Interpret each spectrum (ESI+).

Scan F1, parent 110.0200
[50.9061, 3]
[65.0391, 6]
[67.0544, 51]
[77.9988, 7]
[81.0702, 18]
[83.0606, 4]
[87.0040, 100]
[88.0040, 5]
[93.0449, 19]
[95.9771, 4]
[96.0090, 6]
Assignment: Likely magnesium adduct ion: MgC2H4N3O+. This scan alone may not settle the call. (p = 0.90). Elutes at 207 s.

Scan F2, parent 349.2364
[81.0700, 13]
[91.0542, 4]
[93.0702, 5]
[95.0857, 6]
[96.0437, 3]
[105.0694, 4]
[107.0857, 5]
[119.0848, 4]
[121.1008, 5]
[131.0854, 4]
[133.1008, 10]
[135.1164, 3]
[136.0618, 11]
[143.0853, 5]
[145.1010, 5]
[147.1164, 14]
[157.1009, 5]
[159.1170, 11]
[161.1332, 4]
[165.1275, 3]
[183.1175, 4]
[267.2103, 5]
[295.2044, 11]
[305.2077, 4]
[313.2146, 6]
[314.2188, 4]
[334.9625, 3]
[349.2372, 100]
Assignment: [M+H]+ of C21H32O4; best candidate, uncertain: Alfadolone, CC12CC(=O)C3C(CCC4CC(O)CCC43C)C1CCC2C(=O)CO. (p = 0.53). Elutes at 198 s.
Assigned peaks: 81.0700: C6H9+; 91.0542: C7H7+; 93.0702: C7H9+; 95.0857: C7H11+; 105.0694: C8H9+; 107.0857: C8H11+; 119.0848: C9H11+; 121.1008: C9H13+; 131.0854: C10H11+; 133.1008: C10H13+; 135.1164: C10H15+; 143.0853: C11H11+; 145.1010: C11H13+; 147.1164: C11H15+; 157.1009: C12H13+; 159.1170: C12H15+; 161.1332: C12H17+; 165.1275: C11H17O+; 183.1175: C14H15+; 267.2103: C20H27+ (CH6O4 lost); 295.2044: C21H27O+ (3 H2O lost); 313.2146: C21H29O2+ (2 H2O lost); 349.2372: C21H33O4+ precursor
Possible structures for C21H32O4 [M+H]+ (probability): Alfadolone, CC12CC(=O)C3C(CCC4CC(O)CCC43C)C1CCC2C(=O)CO: 0.53; CC(=O)C1(O)CCC2C3CCC4CC(O)CCC4(C)C3C(=O)CC21C: 0.08; something else: 0.39

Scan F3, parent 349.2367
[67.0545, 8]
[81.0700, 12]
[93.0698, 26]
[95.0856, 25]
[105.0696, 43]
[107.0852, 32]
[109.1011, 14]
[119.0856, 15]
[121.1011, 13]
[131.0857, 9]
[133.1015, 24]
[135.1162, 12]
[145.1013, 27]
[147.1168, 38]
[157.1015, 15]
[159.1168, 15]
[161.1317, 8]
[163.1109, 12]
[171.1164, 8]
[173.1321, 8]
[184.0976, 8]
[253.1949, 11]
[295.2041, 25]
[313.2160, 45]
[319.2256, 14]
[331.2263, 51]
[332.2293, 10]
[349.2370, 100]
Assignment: [M+H]+ of C21H32O4; a weak lead is Alfadolone, CC12CC(=O)C3C(CCC4CC(O)CCC43C)C1CCC2C(=O)CO or something close to it. (p = 0.68). Elutes at 227 s.
Assigned peaks: 67.0545: C5H7+; 81.0700: C6H9+; 93.0698: C7H9+; 95.0856: C7H11+; 105.0696: C8H9+; 107.0852: C8H11+; 109.1011: C8H13+; 119.0856: C9H11+; 121.1011: C9H13+; 131.0857: C10H11+; 133.1015: C10H13+; 135.1162: C10H15+; 145.1013: C11H13+; 147.1168: C11H15+; 157.1015: C12H13+; 159.1168: C12H15+; 161.1317: C12H17+; 163.1109: C11H15O+; 171.1164: C13H15+; 173.1321: C13H17+; 253.1949: C19H25+ (C2H8O4 lost); 313.2160: C21H29O2+ (2 H2O lost); 319.2256: C20H31O3+ (CH2O lost); 331.2263: C21H31O3+ (H2O lost); 349.2370: C21H33O4+ precursor
Possible structures for C21H32O4 [M+H]+ (probability): Alfadolone, CC12CC(=O)C3C(CCC4CC(O)CCC43C)C1CCC2C(=O)CO: 0.46; CC(=O)C1(O)CCC2C3CCC4CC(O)CCC4(C)C3C(=O)CC21C: 0.20; CC(=O)C1CCC2C3CCC4CC(O)C(O)CC4(C)C3C(=O)CC12C: 0.07; something else: 0.27

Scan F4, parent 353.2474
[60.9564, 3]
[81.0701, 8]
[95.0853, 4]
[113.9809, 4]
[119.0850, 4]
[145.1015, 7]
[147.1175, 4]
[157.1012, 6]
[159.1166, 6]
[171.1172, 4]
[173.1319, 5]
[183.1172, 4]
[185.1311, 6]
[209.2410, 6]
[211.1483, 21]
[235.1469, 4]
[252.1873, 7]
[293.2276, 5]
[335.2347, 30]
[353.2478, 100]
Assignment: Ion formula C24H33O2+; adduct and structure open. Likely class: Steroids and steroid derivatives. (p = 0.99). Elutes at 224 s.
Assigned peaks: 81.0701: C6H9+; 95.0853: C7H11+; 119.0850: C9H11+; 145.1015: C11H13+; 147.1175: C11H15+; 157.1012: C12H13+; 159.1166: C12H15+; 171.1172: C13H15+; 173.1319: C13H17+; 183.1172: C14H15+; 211.1483: C16H19+; 235.1469: C18H19+; 252.1873: C19H24+•; 353.2478: C24H33O2+ precursor
Possible structures (probability): 3,7-Diketocholanic acid, CC(CCC(=O)O)C1CCC2C3C(=O)CC4CC(=O)CCC4(C)C3CCC12C as [M+H-2H2O]+: 0.20; CC(CCC(=O)O)C1CCC2C3=CCC4CC(O)CCC4(C)C3=CC(O)C21C as [M+H-2H2O]+: 0.10; 3-Oxo-5beta-chola-7,11-dien-24-oic Acid, CC(CCC(=O)O)C1CCC2C3=CCC4CC(=O)CCC4(C)C3C=CC21C as [M+H-H2O]+: 0.09; something else: 0.61

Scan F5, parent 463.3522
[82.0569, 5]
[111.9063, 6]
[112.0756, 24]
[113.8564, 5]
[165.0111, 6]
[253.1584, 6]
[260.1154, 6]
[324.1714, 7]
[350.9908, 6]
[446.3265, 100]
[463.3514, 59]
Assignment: Ion formula probably C27H47N2O4+. (p = 0.83). Elutes at 224 s.
Assigned peaks: 112.0756: C6H10NO+; 253.1584: C18H21O+; 446.3265: C27H44NO4+ (NH3 lost); 463.3514: C27H47N2O4+ precursor

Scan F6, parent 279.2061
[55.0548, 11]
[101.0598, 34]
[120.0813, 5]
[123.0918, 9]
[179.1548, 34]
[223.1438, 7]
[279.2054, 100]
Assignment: Ion formula probably C16H27N2O2+. (p = 0.87). Elutes at 199 s.
Assigned peaks: 55.0548: C4H7+; 101.0598: C5H9O2+; 120.0813: C8H10N+; 123.0918: C7H11N2+; 179.1548: C11H19N2+; 223.1438: C12H19N2O2+ (C4H8 lost); 279.2054: C16H27N2O2+ precursor

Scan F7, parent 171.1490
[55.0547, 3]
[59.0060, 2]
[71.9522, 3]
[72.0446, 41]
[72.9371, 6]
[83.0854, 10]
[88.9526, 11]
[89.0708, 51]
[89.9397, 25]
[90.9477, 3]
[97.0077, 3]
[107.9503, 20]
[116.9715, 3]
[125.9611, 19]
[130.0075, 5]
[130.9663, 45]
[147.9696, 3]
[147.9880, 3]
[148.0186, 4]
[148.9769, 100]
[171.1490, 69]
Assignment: Ion formula probably C9H19N2O+. Much of the strong signal is not assigned to this ion. Elutes at 201 s.

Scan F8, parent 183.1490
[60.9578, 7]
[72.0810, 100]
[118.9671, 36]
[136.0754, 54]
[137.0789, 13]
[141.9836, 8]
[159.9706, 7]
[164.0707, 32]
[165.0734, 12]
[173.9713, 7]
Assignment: Ion formula C10H19N2O+; adduct and structure open. Much of the strong signal is not assigned to this ion. Elutes at 200 s.

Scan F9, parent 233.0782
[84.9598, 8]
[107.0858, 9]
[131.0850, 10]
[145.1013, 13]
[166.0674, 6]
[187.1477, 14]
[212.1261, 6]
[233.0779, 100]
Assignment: Ion formula C11H14NaO4+; adduct and structure open. This scan alone may not settle the call. Elutes at 205 s.

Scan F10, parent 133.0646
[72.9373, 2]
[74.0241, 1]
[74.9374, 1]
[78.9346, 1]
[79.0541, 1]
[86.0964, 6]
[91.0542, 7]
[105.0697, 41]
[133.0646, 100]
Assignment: Mass differences fit CO to 105.0697, C2H2O to 91.0542. Fragments with one fitting formula: 105.0697 C8H9+, 91.0542 C7H7+, 86.0964 C5H12N+. Elutes at 196 s.

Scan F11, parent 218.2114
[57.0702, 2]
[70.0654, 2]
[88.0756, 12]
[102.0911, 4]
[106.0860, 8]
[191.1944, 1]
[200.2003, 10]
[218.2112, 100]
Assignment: [M+H]+ of C12H27NO2; best candidate, uncertain: 2-[2-hydroxyethyl(octyl)amino]ethanol, CCCCCCCCN(CCO)CCO. (p = 0.58). Elutes at 203 s.
Assigned peaks: 57.0702: C4H9+; 70.0654: C4H8N+; 88.0756: C4H10NO+; 102.0911: C5H12NO+; 106.0860: C4H12NO2+; 200.2003: C12H26NO+ (H2O lost); 218.2112: C12H28NO2+ precursor
Possible structures (probability): 2-[2-hydroxyethyl(octyl)amino]ethanol, CCCCCCCCN(CCO)CCO as [M+H]+: 0.58; Dodecanoic acid, CCCCCCCCCCCC(=O)O as [M+NH4]+: 0.07; something else: 0.35

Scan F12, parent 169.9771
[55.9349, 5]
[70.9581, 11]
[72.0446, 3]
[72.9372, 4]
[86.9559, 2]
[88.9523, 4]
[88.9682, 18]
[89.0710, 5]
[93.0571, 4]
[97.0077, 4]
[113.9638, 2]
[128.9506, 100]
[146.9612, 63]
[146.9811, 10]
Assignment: Reads as inorganic or metal-containing ion. (p = 0.80). Elutes at 200 s.

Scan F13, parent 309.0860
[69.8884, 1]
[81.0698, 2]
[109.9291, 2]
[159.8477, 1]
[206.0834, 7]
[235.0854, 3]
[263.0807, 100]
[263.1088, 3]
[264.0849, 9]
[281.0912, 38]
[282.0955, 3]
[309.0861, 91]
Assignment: [M+H]+ of C17H12N2O4, probably Flazin, O=C(O)c1cc2c([nH]c3ccccc32)c(-c2ccc(CO)o2)n1. (p = 0.76). Elutes at 228 s.
Assigned peaks: 263.0807: C16H11N2O2+ (CH2O2 lost); 281.0912: C16H13N2O3+ (CO lost); 309.0861: C17H13N2O4+ precursor
Possible structures for C17H12N2O4 [M+H]+ (probability): Flazin, O=C(O)c1cc2c([nH]c3ccccc32)c(-c2ccc(CO)o2)n1: 0.76; something else: 0.24

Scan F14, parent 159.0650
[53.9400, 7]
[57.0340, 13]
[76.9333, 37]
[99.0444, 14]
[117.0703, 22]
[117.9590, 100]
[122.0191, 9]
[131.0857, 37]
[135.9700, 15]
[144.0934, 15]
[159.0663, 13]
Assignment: Ion formula probably C7H11O4+. This scan alone may not settle the call. Elutes at 212 s.

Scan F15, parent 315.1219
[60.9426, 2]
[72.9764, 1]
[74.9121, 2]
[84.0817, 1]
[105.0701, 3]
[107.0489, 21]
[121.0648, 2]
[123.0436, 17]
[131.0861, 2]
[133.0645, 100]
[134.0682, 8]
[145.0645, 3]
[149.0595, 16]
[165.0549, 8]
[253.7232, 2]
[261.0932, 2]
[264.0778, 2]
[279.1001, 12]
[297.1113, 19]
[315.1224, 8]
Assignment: [M+H]+ of C18H18O5; a weak lead is 6-Hydroxyenterolactone, O=C1OCC(Cc2cccc(O)c2)C1Cc1cc(O)ccc1O or something close to it. (p = 0.52). Elutes at 215 s.
Assigned peaks: 107.0489: C7H7O+; 123.0436: C7H7O2+; 133.0645: C9H9O+; 149.0595: C9H9O2+; 165.0549: C9H9O3+; 279.1001: C18H15O3+ (2 H2O lost); 297.1113: C18H17O4+ (H2O lost); 315.1224: C18H19O5+ precursor
Possible structures for C18H18O5 [M+H]+ (probability): 5-Hydroxyenterolactone, O=C1OCC(Cc2cccc(O)c2)C1Cc1cc(O)cc(O)c1: 0.26; 4'-Hydroxyenterolactone, O=C1OCC(Cc2ccc(O)c(O)c2)C1Cc1cccc(O)c1: 0.10; 4-Hydroxyenterolactone, O=C1OCC(Cc2cccc(O)c2)C1Cc1ccc(O)c(O)c1: 0.08; 6'-Hydroxyenterolactone, O=C1OCC(Cc2cc(O)ccc2O)C1Cc1cccc(O)c1: 0.04; 6-Hydroxyenterolactone, O=C1OCC(Cc2cccc(O)c2)C1Cc1cc(O)ccc1O: 0.04; something else: 0.48

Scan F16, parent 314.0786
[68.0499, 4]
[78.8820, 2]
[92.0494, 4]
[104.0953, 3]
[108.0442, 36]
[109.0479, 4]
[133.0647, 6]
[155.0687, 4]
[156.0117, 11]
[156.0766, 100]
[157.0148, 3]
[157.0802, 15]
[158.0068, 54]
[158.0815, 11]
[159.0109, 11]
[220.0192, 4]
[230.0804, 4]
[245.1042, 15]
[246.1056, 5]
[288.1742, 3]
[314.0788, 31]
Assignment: Fragments with one fitting formula: 158.0815 C7H12NO3+, 156.0766 C6H10N3O2+, 108.0442 C6H6NO+. Elutes at 218 s.

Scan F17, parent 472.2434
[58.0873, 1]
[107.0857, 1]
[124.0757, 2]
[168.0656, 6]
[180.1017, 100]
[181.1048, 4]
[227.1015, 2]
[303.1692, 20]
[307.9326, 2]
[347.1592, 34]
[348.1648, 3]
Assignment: Tentative formulas, best first: C25H34N3O6+ (score 0.50, explains 87%). If right, neutral C25H33N3O6, [M+H]+. If C25H34N3O6+: fragments: 347.1592 C18H23N2O5+, 303.1692 C17H23N2O3+, 180.1017 C10H14NO2+, 168.0656 C8H10NO3+. Elutes at 228 s.

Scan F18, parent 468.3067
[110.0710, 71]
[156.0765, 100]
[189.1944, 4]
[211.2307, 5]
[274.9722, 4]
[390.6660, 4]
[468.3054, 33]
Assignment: Ion formula probably C24H42N3O6+. Likely class: Carboxylic acids and derivatives. (p = 0.71). Elutes at 215 s.
Assigned peaks: 110.0710: C5H8N3+; 156.0765: C6H10N3O2+; 468.3054: C24H42N3O6+ precursor
Possible structures for C24H41N3O6 [M+H]+ (probability): CCCCCCCCC1OOC(CCCCCCCC(=O)NC(Cc2cnc[nH]2)C(=O)O)O1 (in silico): 0.11; something else: 0.89

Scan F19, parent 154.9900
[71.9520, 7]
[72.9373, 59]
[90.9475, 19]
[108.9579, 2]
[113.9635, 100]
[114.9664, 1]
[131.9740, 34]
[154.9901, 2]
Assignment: Reads as inorganic or metal-containing ion. (p = 0.80). Elutes at 211 s.

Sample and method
Organism or sample type: Rattus
Acquired on: Q Exactive
Study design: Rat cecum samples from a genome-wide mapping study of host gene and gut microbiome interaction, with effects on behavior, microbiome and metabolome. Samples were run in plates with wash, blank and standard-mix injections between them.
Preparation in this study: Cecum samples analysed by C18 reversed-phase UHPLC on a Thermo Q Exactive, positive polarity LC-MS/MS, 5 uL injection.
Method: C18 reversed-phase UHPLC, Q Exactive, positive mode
Material: cecum
Dataset: SEED - Rat Cecum
Accession: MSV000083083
